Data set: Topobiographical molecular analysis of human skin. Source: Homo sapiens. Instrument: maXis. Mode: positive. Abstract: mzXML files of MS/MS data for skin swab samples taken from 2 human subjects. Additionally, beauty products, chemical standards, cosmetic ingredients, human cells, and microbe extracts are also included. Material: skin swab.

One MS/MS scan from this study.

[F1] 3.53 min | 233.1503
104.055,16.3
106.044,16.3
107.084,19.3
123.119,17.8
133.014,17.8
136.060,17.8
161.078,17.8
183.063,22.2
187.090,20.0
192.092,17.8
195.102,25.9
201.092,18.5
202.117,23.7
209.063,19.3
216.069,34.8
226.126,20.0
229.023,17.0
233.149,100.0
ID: Ion formula C13H22NaO2+; adduct and structure open. This ion alone may not settle the call.
